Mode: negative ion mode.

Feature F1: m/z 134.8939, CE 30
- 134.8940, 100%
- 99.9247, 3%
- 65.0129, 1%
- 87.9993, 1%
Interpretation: Likely inorganic or metal-containing ion. A better scan would help confirm this. Estimated probability 0.78. Eluted at 11.8 min.

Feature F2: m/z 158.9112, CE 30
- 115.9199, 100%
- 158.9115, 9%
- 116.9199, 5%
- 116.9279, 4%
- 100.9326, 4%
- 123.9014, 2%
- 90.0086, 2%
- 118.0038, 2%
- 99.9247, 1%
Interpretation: Likely inorganic or metal-containing ion. Estimated probability 0.80. The spectrum may be mixed. Eluted at 11.9 min.

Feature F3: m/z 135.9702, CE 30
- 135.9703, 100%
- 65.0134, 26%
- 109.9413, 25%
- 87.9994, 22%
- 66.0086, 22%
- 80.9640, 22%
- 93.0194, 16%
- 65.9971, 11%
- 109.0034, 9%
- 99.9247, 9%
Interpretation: Not annotated. The spectrum may be mixed. Eluted at 11.9 min.

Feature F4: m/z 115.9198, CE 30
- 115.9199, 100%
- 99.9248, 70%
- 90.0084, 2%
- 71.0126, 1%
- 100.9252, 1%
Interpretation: Likely inorganic or metal-containing ion. Estimated probability 0.80. Eluted at 11.9 min.

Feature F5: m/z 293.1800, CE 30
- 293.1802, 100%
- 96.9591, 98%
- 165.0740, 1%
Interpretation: Composition C14H29O4S-; not identified further. A better scan would help confirm this. Eluted at 11.9 min.

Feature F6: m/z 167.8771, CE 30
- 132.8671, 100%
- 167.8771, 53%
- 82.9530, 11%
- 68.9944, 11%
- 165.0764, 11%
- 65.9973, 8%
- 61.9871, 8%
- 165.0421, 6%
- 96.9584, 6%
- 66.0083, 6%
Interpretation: Likely inorganic or metal-containing ion. Estimated probability 0.80. Eluted at 12.0 min.

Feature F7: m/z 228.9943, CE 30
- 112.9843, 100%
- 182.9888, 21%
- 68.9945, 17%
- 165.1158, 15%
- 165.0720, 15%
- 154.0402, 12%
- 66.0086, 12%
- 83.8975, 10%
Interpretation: Precursor loses CH2O2 to 182.9888. Ion formula probably C4H3F6O4-. A better scan would help confirm this. Eluted at 12.0 min.

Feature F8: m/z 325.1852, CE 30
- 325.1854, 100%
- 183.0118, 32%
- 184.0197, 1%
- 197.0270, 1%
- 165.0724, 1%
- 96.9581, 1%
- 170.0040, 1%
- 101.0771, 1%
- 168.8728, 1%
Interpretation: Composition C18H29O3S-; not identified further. A better scan would help confirm this. Eluted at 12.0 min.

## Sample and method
Species: Homo sapiens
Acquired on: Thermo Q Exactive Orbitrap
Preparation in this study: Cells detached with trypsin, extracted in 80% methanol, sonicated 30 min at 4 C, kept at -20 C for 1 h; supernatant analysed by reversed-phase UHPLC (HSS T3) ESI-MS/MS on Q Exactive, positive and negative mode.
Time: 24 h
Material: cultured cells
Treatment: normoxia (control)
Strain: 5637 bladder cancer cell line
Method: negative mode, reversed phase
Title: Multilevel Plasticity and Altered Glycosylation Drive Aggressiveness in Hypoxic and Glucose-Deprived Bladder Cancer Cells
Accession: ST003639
